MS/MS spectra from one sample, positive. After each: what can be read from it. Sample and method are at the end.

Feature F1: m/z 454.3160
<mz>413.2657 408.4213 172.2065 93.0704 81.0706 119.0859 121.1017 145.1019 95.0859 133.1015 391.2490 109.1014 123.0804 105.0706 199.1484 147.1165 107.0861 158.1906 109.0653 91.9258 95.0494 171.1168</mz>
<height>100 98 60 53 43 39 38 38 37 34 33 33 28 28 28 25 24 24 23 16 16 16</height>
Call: Tentative composition C25H44NO6+. Estimated probability 0.51. Retention 898 s.
Peak assignments: m/z 81.0706 C6H9+ | m/z 93.0704 C7H9+ | m/z 95.0494 C6H7O+ | m/z 95.0859 C7H11+ | m/z 105.0706 C8H9+ | m/z 107.0861 C8H11+ | m/z 109.0653 C7H9O+ | m/z 109.1014 C8H13+ | m/z 119.0859 C9H11+ | m/z 121.1017 C9H13+ | m/z 123.0804 C8H11O+ | m/z 133.1015 C10H13+ | m/z 145.1019 C11H13+ | m/z 147.1165 C11H15+ | m/z 158.1906 C10H24N+ | m/z 171.1168 C13H15+ | m/z 172.2065 C11H26N+ | m/z 199.1484 C15H19+ | m/z 391.2490 C23H35O5+

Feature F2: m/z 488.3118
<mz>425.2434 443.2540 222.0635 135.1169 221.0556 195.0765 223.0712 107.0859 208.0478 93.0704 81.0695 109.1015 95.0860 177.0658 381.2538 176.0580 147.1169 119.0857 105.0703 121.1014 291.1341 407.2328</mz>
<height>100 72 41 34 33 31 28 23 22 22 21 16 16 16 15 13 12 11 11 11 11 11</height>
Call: Losses from the precursor: C2H7N to 443.2540. Ranked ion formulas (unconfirmed): C27H42N3O5+, score 0.52. If right, neutral C27H41N3O5, [M+H]+. Under C27H42N3O5+: fragments: 443.2540 C25H35N2O5+, 425.2434 C25H33N2O4+, 407.2328 C25H31N2O3+, 381.2538 C24H33N2O2+, 291.1341 C15H19N2O4+, 223.0712 C10H11N2O4+, 221.0556 C10H9N2O4+, 195.0765 C9H11N2O3+, 177.0658 C9H9N2O2+, 147.1169 C11H15+, 135.1169 C10H15+, 121.1014 C9H13+, 119.0857 C9H11+, 109.1015 C8H13+, 107.0859 C8H11+, 105.0703 C8H9+, 95.0860 C7H11+, 93.0704 C7H9+, 81.0695 C6H9+. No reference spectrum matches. Retention 872 s.

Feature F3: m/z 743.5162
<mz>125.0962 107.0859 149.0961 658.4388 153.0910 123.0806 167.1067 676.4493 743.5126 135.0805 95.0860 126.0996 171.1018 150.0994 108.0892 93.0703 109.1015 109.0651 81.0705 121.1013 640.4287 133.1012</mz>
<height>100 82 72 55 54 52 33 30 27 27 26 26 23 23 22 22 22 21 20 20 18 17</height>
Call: Fragments with one fitting formula: 171.1018 C9H15O3+, 149.0961 C10H13O+, 135.0805 C9H11O+, 133.1012 C10H13+, 125.0962 C8H13O+, 123.0806 C8H11O+, 121.1013 C9H13+, 109.1015 C8H13+, 109.0651 C7H9O+, 107.0859 C8H11+, 95.0860 C7H11+, 93.0703 C7H9+, 81.0705 C6H9+. No confident formula. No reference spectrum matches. Retention 901 s.

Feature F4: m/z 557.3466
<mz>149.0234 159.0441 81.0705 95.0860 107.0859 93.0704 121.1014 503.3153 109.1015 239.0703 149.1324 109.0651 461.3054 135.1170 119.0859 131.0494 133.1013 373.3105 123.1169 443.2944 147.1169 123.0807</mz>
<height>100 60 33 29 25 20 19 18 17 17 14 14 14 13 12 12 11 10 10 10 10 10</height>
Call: Tentative composition C33H49O7+. This ion alone may not settle the call. Estimated probability 0.87. Retention 857 s.
Peak assignments: m/z 81.0705 C6H9+ | m/z 93.0704 C7H9+ | m/z 95.0860 C7H11+ | m/z 107.0859 C8H11+ | m/z 109.0651 C7H9O+ | m/z 109.1015 C8H13+ | m/z 119.0859 C9H11+ | m/z 121.1014 C9H13+ | m/z 123.0807 C8H11O+ | m/z 123.1169 C9H15+ | m/z 131.0494 C9H7O+ | m/z 133.1013 C10H13+ | m/z 135.1170 C10H15+ | m/z 147.1169 C11H15+ | m/z 149.0234 C8H5O3+ | m/z 149.1324 C11H17+ | m/z 159.0441 C10H7O2+ | m/z 239.0703 C15H11O3+ | m/z 373.3105 C25H41O2+ | m/z 443.2944 C31H39O2+ | m/z 461.3054 C31H41O3+ | m/z 503.3153 C33H43O4+

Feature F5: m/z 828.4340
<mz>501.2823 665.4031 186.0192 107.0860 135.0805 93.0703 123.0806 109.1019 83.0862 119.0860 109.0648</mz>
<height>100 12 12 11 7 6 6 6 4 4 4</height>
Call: Fragments with one fitting formula: 135.0805 C9H11O+, 123.0806 C8H11O+, 107.0860 C8H11+, 93.0703 C7H9+. No confident formula. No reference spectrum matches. Retention 881 s.

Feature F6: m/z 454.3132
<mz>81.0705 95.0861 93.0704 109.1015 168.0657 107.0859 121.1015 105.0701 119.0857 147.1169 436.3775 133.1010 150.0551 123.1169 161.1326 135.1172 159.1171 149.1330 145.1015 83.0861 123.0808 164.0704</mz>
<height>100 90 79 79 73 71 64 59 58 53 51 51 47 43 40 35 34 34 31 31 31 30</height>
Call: Fragments with one fitting formula: 168.0657 C8H10NO3+, 161.1326 C12H17+, 159.1171 C12H15+, 149.1330 C11H17+, 147.1169 C11H15+, 145.1015 C11H13+, 135.1172 C10H15+, 133.1010 C10H13+, 123.1169 C9H15+, 123.0808 C8H11O+, 121.1015 C9H13+, 119.0857 C9H11+, 109.1015 C8H13+, 107.0859 C8H11+, 105.0701 C8H9+, 95.0861 C7H11+, 93.0704 C7H9+. No confident formula. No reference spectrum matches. Retention 872 s.

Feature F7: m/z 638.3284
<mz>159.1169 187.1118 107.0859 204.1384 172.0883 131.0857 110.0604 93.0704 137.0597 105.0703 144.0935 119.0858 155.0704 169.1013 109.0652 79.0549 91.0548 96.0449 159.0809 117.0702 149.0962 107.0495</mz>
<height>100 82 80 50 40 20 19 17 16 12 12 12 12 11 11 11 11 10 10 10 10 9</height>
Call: Fragments with one fitting formula: 169.1013 C13H13+, 159.1169 C12H15+, 155.0704 C8H11O3+, 149.0962 C10H13O+, 131.0857 C10H11+, 119.0858 C9H11+, 117.0702 C9H9+, 110.0604 C6H8NO+, 109.0652 C7H9O+, 107.0859 C8H11+, 107.0495 C7H7O+, 105.0703 C8H9+, 96.0449 C5H6NO+, 93.0704 C7H9+, 91.0548 C7H7+. Ranked ion formulas (unconfirmed): C31H48N3O11+, score 0.42; C29H53NO12P+, score 0.11. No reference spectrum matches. Retention 868 s.

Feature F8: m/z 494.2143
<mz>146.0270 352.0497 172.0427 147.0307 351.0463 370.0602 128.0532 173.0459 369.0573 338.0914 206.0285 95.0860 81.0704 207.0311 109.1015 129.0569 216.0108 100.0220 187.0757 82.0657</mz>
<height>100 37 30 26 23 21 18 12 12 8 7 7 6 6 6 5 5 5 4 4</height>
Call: Fragments with one fitting formula: 109.1015 C8H13+, 95.0860 C7H11+, 81.0704 C6H9+. No confident formula. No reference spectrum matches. Retention 856 s.

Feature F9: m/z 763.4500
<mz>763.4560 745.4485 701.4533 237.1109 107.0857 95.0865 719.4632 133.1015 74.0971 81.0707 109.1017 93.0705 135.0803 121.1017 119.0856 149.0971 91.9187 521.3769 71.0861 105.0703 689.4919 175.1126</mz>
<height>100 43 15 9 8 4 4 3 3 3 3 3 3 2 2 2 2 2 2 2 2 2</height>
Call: Fragments with one fitting formula: 135.0803 C9H11O+, 133.1015 C10H13+, 121.1017 C9H13+, 119.0856 C9H11+, 109.1017 C8H13+, 107.0857 C8H11+, 105.0703 C8H9+, 71.0861 C5H11+. No confident formula. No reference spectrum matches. Retention 856 s.

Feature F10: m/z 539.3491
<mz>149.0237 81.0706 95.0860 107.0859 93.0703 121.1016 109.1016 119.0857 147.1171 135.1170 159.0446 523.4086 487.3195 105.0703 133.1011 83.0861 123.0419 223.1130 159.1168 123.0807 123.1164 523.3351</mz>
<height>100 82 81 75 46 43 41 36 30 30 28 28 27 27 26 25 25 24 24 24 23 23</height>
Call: Fragments with one fitting formula: 159.1168 C12H15+, 147.1171 C11H15+, 135.1170 C10H15+, 133.1011 C10H13+, 123.0807 C8H11O+, 121.1016 C9H13+, 119.0857 C9H11+, 109.1016 C8H13+, 107.0859 C8H11+, 105.0703 C8H9+, 95.0860 C7H11+, 93.0703 C7H9+, 83.0861 C6H11+. No confident formula. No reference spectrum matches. Retention 867 s.

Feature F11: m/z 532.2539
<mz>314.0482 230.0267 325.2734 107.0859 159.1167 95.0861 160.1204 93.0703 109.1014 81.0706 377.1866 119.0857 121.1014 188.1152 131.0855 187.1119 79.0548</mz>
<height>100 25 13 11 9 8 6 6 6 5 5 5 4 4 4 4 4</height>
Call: Fragments with one fitting formula: 159.1167 C12H15+, 109.1014 C8H13+, 107.0859 C8H11+, 95.0861 C7H11+, 93.0703 C7H9+. No confident formula. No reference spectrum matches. Retention 857 s.

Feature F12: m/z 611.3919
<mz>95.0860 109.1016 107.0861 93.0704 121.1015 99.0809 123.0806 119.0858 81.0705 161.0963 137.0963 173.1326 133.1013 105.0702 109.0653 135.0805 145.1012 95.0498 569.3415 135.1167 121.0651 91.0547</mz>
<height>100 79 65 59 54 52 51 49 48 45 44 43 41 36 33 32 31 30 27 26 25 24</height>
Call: Fragments with one fitting formula: 173.1326 C13H17+, 145.1012 C11H13+, 137.0963 C9H13O+, 135.1167 C10H15+, 135.0805 C9H11O+, 133.1013 C10H13+, 123.0806 C8H11O+, 121.1015 C9H13+, 121.0651 C8H9O+, 119.0858 C9H11+, 109.1016 C8H13+, 109.0653 C7H9O+, 107.0861 C8H11+, 105.0702 C8H9+, 99.0809 C6H11O+, 95.0860 C7H11+, 93.0704 C7H9+, 91.0547 C7H7+. Commonly read as 91.0547 (benzyl or tropylium), though other structures fit. Ranked ion formulas (unconfirmed): C30H60O10P+, score 0.36; C35H56NaO7+, score 0.12. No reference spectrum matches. Retention 864 s.

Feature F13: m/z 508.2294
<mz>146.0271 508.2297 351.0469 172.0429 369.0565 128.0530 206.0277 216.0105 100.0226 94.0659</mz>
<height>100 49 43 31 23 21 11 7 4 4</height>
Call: Ranked ion formulas (unconfirmed): C25H38N3O4S2+, score 0.15. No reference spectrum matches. Retention 904 s.

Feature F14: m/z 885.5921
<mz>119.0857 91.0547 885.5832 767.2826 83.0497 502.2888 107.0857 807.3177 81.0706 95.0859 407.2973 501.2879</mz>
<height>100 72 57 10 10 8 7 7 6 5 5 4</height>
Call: Fragments with one fitting formula: 119.0857 C9H11+, 107.0857 C8H11+, 91.0547 C7H7+. Commonly read as 91.0547 (benzyl or tropylium), though other structures fit. No confident formula. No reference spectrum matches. Retention 863 s.

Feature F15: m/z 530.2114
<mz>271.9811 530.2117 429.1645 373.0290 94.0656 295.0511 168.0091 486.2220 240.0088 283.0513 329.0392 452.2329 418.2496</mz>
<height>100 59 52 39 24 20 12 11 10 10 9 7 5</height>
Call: Losses from the precursor: CO2 to 486.2220. Fragments with one fitting formula: 94.0656 C6H8N+. No confident formula. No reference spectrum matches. Retention 892 s.

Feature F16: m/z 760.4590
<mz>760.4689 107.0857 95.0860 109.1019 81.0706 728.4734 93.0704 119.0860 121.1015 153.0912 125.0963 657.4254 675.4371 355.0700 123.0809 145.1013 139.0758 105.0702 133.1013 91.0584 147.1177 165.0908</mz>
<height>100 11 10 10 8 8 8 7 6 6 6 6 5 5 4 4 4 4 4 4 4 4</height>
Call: Fragments with one fitting formula: 153.0912 C9H13O2+, 145.1013 C11H13+, 139.0758 C8H11O2+, 133.1013 C10H13+, 125.0963 C8H13O+, 123.0809 C8H11O+, 121.1015 C9H13+, 119.0860 C9H11+, 107.0857 C8H11+, 105.0702 C8H9+, 95.0860 C7H11+, 93.0704 C7H9+. No confident formula. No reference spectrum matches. Retention 871 s.

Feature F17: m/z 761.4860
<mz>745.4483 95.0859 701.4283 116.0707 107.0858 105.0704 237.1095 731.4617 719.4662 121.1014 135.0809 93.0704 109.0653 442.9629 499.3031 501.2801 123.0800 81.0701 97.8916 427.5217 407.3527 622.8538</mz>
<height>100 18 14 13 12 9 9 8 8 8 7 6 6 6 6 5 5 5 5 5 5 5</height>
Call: Fragments with one fitting formula: 135.0809 C9H11O+, 121.1014 C9H13+, 116.0707 C5H10NO2+, 109.0653 C7H9O+, 107.0858 C8H11+, 105.0704 C8H9+, 95.0859 C7H11+, 93.0704 C7H9+, 81.0701 C6H9+. No confident formula. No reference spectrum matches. Retention 866 s.

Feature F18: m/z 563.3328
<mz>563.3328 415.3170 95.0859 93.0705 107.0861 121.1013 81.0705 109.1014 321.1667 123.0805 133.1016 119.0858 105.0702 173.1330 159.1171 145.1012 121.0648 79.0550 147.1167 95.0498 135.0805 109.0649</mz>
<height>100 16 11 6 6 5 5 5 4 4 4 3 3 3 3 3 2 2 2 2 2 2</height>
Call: Ranked ion formulas (unconfirmed): C30H47N2O8+, score 0.54. Under C30H47N2O8+: fragment formulas: 415.3170 C22H43N2O5+, 321.1667 C13H25N2O7+, 173.1330 C13H17+, 159.1171 C12H15+, 147.1167 C11H15+, 145.1012 C11H13+, 135.0805 C9H11O+, 133.1016 C10H13+, 123.0805 C8H11O+, 121.1013 C9H13+, 121.0648 C8H9O+, 119.0858 C9H11+, 109.1014 C8H13+, 109.0649 C7H9O+, 107.0861 C8H11+, 105.0702 C8H9+, 95.0859 C7H11+, 95.0498 C6H7O+, 93.0705 C7H9+, 81.0705 C6H9+, 79.0550 C6H7+. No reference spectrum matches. Retention 874 s.

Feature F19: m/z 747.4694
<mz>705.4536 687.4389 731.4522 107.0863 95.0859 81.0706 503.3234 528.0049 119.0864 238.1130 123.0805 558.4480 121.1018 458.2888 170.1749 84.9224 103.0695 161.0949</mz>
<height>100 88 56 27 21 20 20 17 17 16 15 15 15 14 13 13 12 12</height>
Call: Fragments with one fitting formula: 123.0805 C8H11O+, 121.1018 C9H13+, 95.0859 C7H11+. No confident formula. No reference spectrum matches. Retention 880 s.

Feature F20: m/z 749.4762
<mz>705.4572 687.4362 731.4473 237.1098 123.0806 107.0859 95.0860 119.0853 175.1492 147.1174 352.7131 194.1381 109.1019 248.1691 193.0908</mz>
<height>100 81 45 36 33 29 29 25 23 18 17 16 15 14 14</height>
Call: Fragments with one fitting formula: 147.1174 C11H15+, 123.0806 C8H11O+, 119.0853 C9H11+, 107.0859 C8H11+, 95.0860 C7H11+. No confident formula. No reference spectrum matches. Retention 879 s.

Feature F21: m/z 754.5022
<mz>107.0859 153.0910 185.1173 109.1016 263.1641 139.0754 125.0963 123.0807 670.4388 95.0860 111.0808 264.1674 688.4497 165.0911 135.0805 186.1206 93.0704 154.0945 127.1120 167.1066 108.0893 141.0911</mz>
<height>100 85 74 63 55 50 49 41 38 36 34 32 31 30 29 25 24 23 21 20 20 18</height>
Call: Fragments with one fitting formula: 141.0911 C8H13O2+, 139.0754 C8H11O2+, 135.0805 C9H11O+, 127.1120 C8H15O+, 125.0963 C8H13O+, 123.0807 C8H11O+, 111.0808 C7H11O+, 109.1016 C8H13+, 107.0859 C8H11+, 95.0860 C7H11+, 93.0704 C7H9+. No confident formula. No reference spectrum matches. Retention 877 s.

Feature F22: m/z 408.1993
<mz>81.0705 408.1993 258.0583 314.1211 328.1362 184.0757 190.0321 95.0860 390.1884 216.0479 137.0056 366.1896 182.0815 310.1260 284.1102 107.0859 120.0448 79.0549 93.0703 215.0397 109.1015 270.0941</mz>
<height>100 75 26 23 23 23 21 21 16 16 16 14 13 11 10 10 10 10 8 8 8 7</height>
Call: Losses from the precursor: H2O to 390.1884, C2H2O to 366.1896. Fragments with one fitting formula: 109.1015 C8H13+, 107.0859 C8H11+, 95.0860 C7H11+, 93.0703 C7H9+. No confident formula. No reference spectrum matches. Retention 866 s.

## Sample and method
Source: Streptomyces scabies
Instrument: Q Exactive
Medium: MYM
Extract: methanol
Genotype: wild type
Data set: Comparative genomics metabolomics analysis of Streptomyces species
